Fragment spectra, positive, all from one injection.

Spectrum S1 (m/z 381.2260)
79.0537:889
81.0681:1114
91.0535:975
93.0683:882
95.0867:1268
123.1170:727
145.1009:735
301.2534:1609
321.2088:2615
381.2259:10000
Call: Composition C19H34NaO6+; not identified further. This scan alone may not settle the call. RT = 4.8 min

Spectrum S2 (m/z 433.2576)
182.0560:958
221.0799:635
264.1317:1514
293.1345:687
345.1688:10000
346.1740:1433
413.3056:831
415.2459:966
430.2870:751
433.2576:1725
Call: C25H37O6+; most likely C25H36O6 as [M+H]+. No structure assigned. (p = 0.74). RT = 4.6 min.
Assigned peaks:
m/z 433.2576 C25H37O6+ (precursor)
m/z 415.2459 C25H35O5+
m/z 345.1688 C20H25O5+
m/z 221.0799 C12H13O4+

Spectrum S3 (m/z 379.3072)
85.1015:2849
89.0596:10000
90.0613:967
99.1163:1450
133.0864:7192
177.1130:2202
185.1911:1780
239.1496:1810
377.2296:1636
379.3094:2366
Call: C20H43O6+; most likely C20H42O6 as [M+H]+. No structure assigned. Likely class: Organooxygen compounds. (p = 0.92). RT = 4.6 min.
Chance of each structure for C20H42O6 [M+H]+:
2-[2-[2-[2-(2-decoxyethoxy)ethoxy]ethoxy]ethoxy]ethanol, CCCCCCCCCCOCCOCCOCCOCCOCCO, p=30%
CCCCCCCCC(C)OCCOCCOCCOCCOCCO, p=17%
CCCCCCC(C)CCOCCOCCOCCOCCOCCO, p=4%
none of these, p=49%
Assigned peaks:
m/z 379.3094 C20H43O6+ (precursor)
m/z 239.1496 C10H23O6+
m/z 185.1911 C12H25O+
m/z 177.1130 C8H17O4+
m/z 133.0864 C6H13O3+
m/z 99.1163 C7H15+
m/z 89.0596 C4H9O2+
m/z 85.1015 C6H13+

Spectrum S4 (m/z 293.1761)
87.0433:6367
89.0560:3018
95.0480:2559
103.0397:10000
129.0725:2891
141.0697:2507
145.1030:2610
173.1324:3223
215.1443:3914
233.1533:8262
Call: Ion formula probably C17H25O4+. (p = 0.57). RT = 4.6 min.
Assigned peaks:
m/z 233.1533 C15H21O2+
m/z 215.1443 C15H19O+
m/z 173.1324 C13H17+
m/z 141.0697 C11H9+
m/z 103.0397 C4H7O3+
m/z 87.0433 C4H7O2+

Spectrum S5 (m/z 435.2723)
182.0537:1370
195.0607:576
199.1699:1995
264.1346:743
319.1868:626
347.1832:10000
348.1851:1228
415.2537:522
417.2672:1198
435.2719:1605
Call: Ion formula probably C23H40NaO6+. This spectrum alone may not be enough to confirm it. (p = 0.52). RT = 4.8 min.
Assigned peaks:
m/z 435.2719 C23H40NaO6+ (precursor)
m/z 347.1832 C18H28NaO5+
m/z 319.1868 C17H28NaO4+
m/z 199.1699 C12H23O2+

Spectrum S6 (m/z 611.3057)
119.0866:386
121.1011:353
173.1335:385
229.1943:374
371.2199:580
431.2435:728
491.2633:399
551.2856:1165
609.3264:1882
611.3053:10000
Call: Precursor loses C2H4O2 to 551.2856, C6H12O6 to 431.2435. Low-mass fragments fit 173.1335 C13H17+, 121.1011 C9H13+, 119.0866 C9H11+. RT = 4.6 min

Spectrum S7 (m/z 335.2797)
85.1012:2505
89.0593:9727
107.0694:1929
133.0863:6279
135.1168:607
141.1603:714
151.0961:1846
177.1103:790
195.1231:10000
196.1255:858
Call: Tentatively 2-[2-[2-(2-decoxyethoxy)ethoxy]ethoxy]ethanol, CCCCCCCCCCOCCOCCOCCOCCO or a related isomer (C18H38O5, [M+H]+). Likely class: Organooxygen compounds. (p = 0.55). RT = 4.5 min.
Chance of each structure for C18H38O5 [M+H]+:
2-[2-[2-(2-decoxyethoxy)ethoxy]ethoxy]ethanol, CCCCCCCCCCOCCOCCOCCOCCO, p=55%
2-[2-[2-[2-(3-methylnonoxy)ethoxy]ethoxy]ethoxy]ethanol, CCCCCCC(C)CCOCCOCCOCCOCCO, p=6%
2-[2-[2-[2-(2-methylnonoxy)ethoxy]ethoxy]ethoxy]ethanol, CCCCCCCC(C)COCCOCCOCCOCCO, p=3%
none of these, p=36%
Assigned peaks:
m/z 195.1231 C8H19O5+
m/z 151.0961 C6H15O4+
m/z 135.1168 C10H15+
m/z 107.0694 C4H11O3+
m/z 85.1012 C6H13+

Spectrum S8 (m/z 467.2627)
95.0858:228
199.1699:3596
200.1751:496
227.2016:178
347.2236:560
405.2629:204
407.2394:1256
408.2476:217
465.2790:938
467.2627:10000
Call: C23H40NaO8+; most likely C23H40O8 as [M+Na]+. No structure assigned. (p = 0.85). RT = 4.8 min.
Assigned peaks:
m/z 467.2627 C23H40NaO8+ (precursor)
m/z 407.2394 C21H36NaO6+
m/z 405.2629 C22H38NaO5+
m/z 347.2236 C21H31O4+
m/z 227.2016 C14H27O2+
m/z 199.1699 C12H23O2+
m/z 95.0858 C7H11+

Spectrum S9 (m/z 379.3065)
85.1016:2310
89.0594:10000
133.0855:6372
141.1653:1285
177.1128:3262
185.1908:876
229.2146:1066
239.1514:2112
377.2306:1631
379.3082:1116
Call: C20H43O6+; most likely C20H42O6 as [M+H]+. No structure assigned. Likely class: Organooxygen compounds. (p = 0.94). RT = 4.6 min.
Chance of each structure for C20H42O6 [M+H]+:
2-[2-[2-[2-(2-decoxyethoxy)ethoxy]ethoxy]ethoxy]ethanol, CCCCCCCCCCOCCOCCOCCOCCOCCO, p=30%
CCCCCCCCC(C)OCCOCCOCCOCCOCCO, p=17%
CCCCCCC(C)CCOCCOCCOCCOCCOCCO, p=4%
none of these, p=49%
Assigned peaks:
m/z 379.3082 C20H43O6+ (precursor)
m/z 185.1908 C12H25O+
m/z 177.1128 C8H17O4+
m/z 133.0855 C6H13O3+
m/z 89.0594 C4H9O2+
m/z 85.1016 C6H13+

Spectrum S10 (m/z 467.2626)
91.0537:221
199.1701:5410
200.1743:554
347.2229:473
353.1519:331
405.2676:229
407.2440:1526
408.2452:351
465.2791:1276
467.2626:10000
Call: C23H40NaO8+; most likely C23H40O8 as [M+Na]+. No structure assigned. (p = 0.84). RT = 4.8 min.
Assigned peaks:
m/z 467.2626 C23H40NaO8+ (precursor)
m/z 407.2440 C23H35O6+
m/z 347.2229 C21H31O4+
m/z 199.1701 C12H23O2+
m/z 91.0537 C7H7+

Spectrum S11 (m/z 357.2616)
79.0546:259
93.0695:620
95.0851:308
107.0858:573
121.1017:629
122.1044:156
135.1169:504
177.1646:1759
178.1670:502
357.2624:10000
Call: Tentatively 2-[2-[2-(2-decoxyethoxy)ethoxy]ethoxy]ethanol, CCCCCCCCCCOCCOCCOCCOCCO or a related isomer (C18H38O5, [M+Na]+). Likely class: Organooxygen compounds. This ion alone may not settle the call. (p = 0.51). RT = 4.5 min.
Assigned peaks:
m/z 357.2624 C18H38NaO5+ (precursor)
m/z 177.1646 C13H21+
m/z 135.1169 C10H15+
m/z 121.1017 C9H13+
m/z 107.0858 C8H11+
m/z 95.0851 C7H11+
m/z 93.0695 C7H9+
m/z 79.0546 C6H7+

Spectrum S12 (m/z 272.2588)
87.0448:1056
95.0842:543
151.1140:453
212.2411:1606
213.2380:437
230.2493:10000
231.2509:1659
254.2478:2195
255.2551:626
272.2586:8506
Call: C16H34NO2+; most likely C16H33NO2 as [M+H]+. No structure assigned. This scan alone may not settle the call. (p = 0.89). RT = 4.8 min.
Chance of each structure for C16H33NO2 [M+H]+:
CC(=O)NCCCCCCCCCCCCCCO (in silico), p=6%
CCCCCCCCCCCCC(CO)NC(C)=O (in silico), p=4%
none of these, p=90%
Assigned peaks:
m/z 272.2586 C16H34NO2+ (precursor)
m/z 254.2478 C16H32NO+
m/z 230.2493 C14H32NO+
m/z 87.0448 C4H7O2+

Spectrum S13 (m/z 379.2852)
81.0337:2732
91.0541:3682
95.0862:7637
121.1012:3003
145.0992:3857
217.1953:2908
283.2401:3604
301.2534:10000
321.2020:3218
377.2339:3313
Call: Ion formula probably C23H39O4+. (p = 0.61). RT = 4.7 min.
Assigned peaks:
m/z 301.2534 C21H33O+
m/z 217.1953 C16H25+
m/z 121.1012 C9H13+
m/z 95.0862 C7H11+
m/z 91.0541 C7H7+
m/z 81.0337 C5H5O+

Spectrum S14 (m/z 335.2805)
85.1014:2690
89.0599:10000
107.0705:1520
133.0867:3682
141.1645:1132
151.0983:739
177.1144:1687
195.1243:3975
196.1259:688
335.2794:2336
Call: Tentatively 2-[2-[2-(2-decoxyethoxy)ethoxy]ethoxy]ethanol, CCCCCCCCCCOCCOCCOCCOCCO or a related isomer (C18H38O5, [M+H]+). Likely class: Organooxygen compounds. (p = 0.55). RT = 4.6 min.
Chance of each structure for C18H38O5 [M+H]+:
2-[2-[2-(2-decoxyethoxy)ethoxy]ethoxy]ethanol, CCCCCCCCCCOCCOCCOCCOCCO, p=55%
2-[2-[2-[2-(3-methylnonoxy)ethoxy]ethoxy]ethoxy]ethanol, CCCCCCC(C)CCOCCOCCOCCOCCO, p=6%
2-[2-[2-[2-(2-methylnonoxy)ethoxy]ethoxy]ethoxy]ethanol, CCCCCCCC(C)COCCOCCOCCOCCO, p=3%
none of these, p=36%
Assigned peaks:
m/z 335.2794 C18H39O5+ (precursor)
m/z 141.1645 C10H21+
m/z 107.0705 C4H11O3+
m/z 85.1014 C6H13+

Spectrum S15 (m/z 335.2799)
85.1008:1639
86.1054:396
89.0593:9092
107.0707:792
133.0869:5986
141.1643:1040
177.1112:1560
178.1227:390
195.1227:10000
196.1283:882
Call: Tentatively 2-[2-[2-(2-decoxyethoxy)ethoxy]ethoxy]ethanol, CCCCCCCCCCOCCOCCOCCOCCO or a related isomer (C18H38O5, [M+H]+). Likely class: Organooxygen compounds. (p = 0.55). RT = 4.5 min.
Chance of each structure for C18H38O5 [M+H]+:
2-[2-[2-(2-decoxyethoxy)ethoxy]ethoxy]ethanol, CCCCCCCCCCOCCOCCOCCOCCO, p=55%
2-[2-[2-[2-(3-methylnonoxy)ethoxy]ethoxy]ethoxy]ethanol, CCCCCCC(C)CCOCCOCCOCCOCCO, p=6%
2-[2-[2-[2-(2-methylnonoxy)ethoxy]ethoxy]ethoxy]ethanol, CCCCCCCC(C)COCCOCCOCCOCCO, p=3%
none of these, p=36%
Assigned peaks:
m/z 195.1227 C8H19O5+
m/z 141.1643 C10H21+
m/z 107.0707 C4H11O3+
m/z 85.1008 C6H13+

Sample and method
Organism: Homo sapiens
MS platform: maXis
Extract: 90% ethanol
Material: feces (swab extract)
Method: RP C18 LC-MS/MS positive, maXis qTOF
Title: AMG 500 antibiotics 09222016
